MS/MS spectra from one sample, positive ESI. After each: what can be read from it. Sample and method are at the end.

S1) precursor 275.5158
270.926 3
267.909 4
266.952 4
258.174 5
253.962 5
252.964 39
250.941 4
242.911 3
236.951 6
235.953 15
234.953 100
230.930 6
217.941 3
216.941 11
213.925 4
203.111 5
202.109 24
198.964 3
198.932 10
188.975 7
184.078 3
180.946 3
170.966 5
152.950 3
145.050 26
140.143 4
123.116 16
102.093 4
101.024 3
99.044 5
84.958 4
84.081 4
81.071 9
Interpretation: Likely inorganic or metal-containing ion. Estimated probability 0.80. Retention 175 s.

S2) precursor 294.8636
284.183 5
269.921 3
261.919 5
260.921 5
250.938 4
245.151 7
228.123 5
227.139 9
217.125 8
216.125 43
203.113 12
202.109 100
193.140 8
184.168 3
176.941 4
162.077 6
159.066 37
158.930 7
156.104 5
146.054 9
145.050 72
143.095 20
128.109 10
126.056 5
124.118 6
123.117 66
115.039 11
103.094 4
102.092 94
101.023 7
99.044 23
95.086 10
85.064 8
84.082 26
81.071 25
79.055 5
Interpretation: Small ions: 84.082 C5H10N+, 81.071 C6H9+. Often a marker: 84.082 (lysine or pipecolate immonium); isomers are possible. Retention 184 s.

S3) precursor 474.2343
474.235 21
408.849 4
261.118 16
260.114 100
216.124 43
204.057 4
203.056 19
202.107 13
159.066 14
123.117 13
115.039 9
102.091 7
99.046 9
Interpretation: Ion formula probably C22H36NO10+. Estimated probability 0.70. Retention 186 s.
Annotated peaks: 474.235 C22H36NO10+ (precursor) | 260.114 C11H18NO6+ | 216.124 C10H18NO4+ | 203.056 C8H11O6+ | 202.107 C9H16NO4+ | 159.066 C7H11O4+ | 123.117 C9H15+ | 115.039 C5H7O3+ | 102.091 C5H12NO+

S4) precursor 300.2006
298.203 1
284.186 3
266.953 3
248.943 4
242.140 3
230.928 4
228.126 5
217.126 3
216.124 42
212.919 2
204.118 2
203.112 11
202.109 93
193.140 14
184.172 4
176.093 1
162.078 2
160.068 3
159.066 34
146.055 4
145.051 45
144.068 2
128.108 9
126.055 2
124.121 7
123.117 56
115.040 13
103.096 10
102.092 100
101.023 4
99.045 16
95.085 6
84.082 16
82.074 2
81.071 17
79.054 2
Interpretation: Probably not a sample metabolite as such: magnesium adduct ion, MgC12H31NO4Na+. Estimated probability 0.56. Retention 178 s.

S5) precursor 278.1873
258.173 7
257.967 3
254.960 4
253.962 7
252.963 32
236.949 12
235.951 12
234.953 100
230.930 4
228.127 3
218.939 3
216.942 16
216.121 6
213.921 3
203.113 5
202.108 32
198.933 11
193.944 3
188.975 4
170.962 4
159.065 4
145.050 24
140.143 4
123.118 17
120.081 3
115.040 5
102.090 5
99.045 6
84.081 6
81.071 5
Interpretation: Small ions: 123.118 C9H15+, 99.045 C5H7O2+, 84.081 C5H10N+, 81.071 C6H9+. Retention 181 s.

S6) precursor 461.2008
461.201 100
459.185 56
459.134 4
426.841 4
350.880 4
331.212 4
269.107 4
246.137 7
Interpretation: Ranked ion formulas (unconfirmed): C26H29N4O2S+ 0.09. Retention 187 s.

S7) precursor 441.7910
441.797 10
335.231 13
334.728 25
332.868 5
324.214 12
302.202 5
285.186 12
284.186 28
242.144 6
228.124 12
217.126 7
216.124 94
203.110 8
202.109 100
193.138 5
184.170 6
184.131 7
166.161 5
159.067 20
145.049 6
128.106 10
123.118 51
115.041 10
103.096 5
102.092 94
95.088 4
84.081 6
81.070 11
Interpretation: Small ions: 123.118 C9H15+, 84.081 C5H10N+, 81.070 C6H9+. Retention 185 s.

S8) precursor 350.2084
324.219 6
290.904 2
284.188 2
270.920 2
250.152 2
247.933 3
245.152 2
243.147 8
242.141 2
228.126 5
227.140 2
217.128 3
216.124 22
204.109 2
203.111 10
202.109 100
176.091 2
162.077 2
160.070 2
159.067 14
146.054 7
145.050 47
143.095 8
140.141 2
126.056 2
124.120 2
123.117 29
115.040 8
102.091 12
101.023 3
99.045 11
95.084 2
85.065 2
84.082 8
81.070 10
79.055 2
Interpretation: C18H28N3O4+; most likely C18H27N3O4 as [M+H]+. No structure assigned. This scan alone may not settle the call. Estimated probability 0.74. Retention 191 s.
Ranked candidates for C18H27N3O4 [M+H]+: 0.06 Leu-Ala-Phe, CC(C)CC(N)C(=O)NC(C)C(=O)NC(Cc1ccccc1)C(=O)O | 0.06 Phe-Ala-Ile, CCC(C)C(NC(=O)C(C)NC(=O)C(N)Cc1ccccc1)C(=O)O | 0.04 Phe-Ile-Ala, CCC(C)C(NC(=O)C(N)Cc1ccccc1)C(=O)NC(C)C(=O)O | 0.04 Ala-Phe-Leu, CC(C)CC(NC(=O)C(Cc1ccccc1)NC(=O)C(C)N)C(=O)O | 0.04 Phe-Leu-Ala, CC(C)CC(NC(=O)C(N)Cc1ccccc1)C(=O)NC(C)C(=O)O | 0.76 something else
Annotated peaks: 216.124 C10H18NO4+ (C8H10N2 lost) | 202.109 C9H16NO4+ (C9H12N2 lost) | 159.067 C7H11O4+ (C11H17N3 lost) | 145.050 C6H9O4+ | 123.117 C9H15+ | 115.040 C5H7O3+ | 102.091 C5H12NO+ | 99.045 C5H7O2+ | 84.082 C5H10N+ | 81.070 C6H9+

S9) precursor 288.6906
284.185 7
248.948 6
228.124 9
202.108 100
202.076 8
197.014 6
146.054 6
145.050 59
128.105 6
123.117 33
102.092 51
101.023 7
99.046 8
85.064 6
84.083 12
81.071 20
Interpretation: Small ions: 81.071 C6H9+. Retention 179 s.

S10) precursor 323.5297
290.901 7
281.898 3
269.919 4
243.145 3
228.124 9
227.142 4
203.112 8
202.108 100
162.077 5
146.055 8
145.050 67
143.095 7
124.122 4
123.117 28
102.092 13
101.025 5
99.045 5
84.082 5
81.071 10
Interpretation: Small ions: 123.117 C9H15+, 84.082 C5H10N+, 81.071 C6H9+. Retention 182 s.

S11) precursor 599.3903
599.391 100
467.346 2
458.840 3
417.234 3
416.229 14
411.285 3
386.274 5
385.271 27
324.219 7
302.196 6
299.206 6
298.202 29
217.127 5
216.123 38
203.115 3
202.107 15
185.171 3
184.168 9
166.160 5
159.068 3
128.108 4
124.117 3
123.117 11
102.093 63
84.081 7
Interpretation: Small ions: 166.160 C11H20N+, 128.108 C7H14NO+, 123.117 C9H15+, 102.093 C5H12NO+, 84.081 C5H10N+. Retention 178 s.

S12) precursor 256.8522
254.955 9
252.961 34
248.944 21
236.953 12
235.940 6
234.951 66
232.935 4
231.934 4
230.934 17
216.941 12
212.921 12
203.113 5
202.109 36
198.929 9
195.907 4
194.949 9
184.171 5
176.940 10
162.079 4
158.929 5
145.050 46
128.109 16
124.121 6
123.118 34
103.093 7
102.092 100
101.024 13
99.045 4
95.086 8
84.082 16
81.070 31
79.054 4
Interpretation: Unassigned. Retention 163 s.

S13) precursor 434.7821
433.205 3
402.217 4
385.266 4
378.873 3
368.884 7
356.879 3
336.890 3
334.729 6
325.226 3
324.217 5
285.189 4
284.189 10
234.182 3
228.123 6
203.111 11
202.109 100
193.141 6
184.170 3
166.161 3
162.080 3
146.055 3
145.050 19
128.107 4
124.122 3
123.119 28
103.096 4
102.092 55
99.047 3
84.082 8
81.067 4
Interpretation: Small ions: 102.092 C5H12NO+, 84.082 C5H10N+. Retention 173 s.

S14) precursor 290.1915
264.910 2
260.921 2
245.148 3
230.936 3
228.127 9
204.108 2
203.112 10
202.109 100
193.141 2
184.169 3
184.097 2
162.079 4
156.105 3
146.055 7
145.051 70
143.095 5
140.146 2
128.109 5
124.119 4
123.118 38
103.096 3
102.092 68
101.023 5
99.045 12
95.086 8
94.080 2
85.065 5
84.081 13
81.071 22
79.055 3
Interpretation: Small ions: 123.118 C9H15+, 99.045 C5H7O2+, 95.086 C7H11+, 84.081 C5H10N+, 81.071 C6H9+. Retention 173 s.

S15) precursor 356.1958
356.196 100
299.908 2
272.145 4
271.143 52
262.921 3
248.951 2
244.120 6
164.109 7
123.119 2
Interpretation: C18H27N3NaO3+; most likely C18H27N3O3 as [M+Na]+. No structure assigned. Another ion of the same compound would help confirm this. Estimated probability 0.84. Retention 178 s.
Annotated peaks: 356.196 C18H27N3NaO3+ (precursor) | 271.143 C14H20N2NaO2+ (C4H7NO lost)

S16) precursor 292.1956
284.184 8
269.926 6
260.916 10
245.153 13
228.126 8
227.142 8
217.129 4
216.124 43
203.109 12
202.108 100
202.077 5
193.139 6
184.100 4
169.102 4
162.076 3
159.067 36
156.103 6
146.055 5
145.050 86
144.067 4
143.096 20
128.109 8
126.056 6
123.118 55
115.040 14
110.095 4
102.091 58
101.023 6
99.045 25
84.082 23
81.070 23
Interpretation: Small ions: 84.082 C5H10N+, 81.070 C6H9+. Often a marker: 84.082 (lysine or pipecolate immonium); isomers are possible. Retention 185 s.

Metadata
Organism or sample type: Mus musculus
Instrument: impact
Preparation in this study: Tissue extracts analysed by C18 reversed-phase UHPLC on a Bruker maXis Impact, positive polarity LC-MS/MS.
Material: cervix
Treatment: Trichomonas colonization
Method: C18 RP-UHPLC positive maXis Impact
Keywords: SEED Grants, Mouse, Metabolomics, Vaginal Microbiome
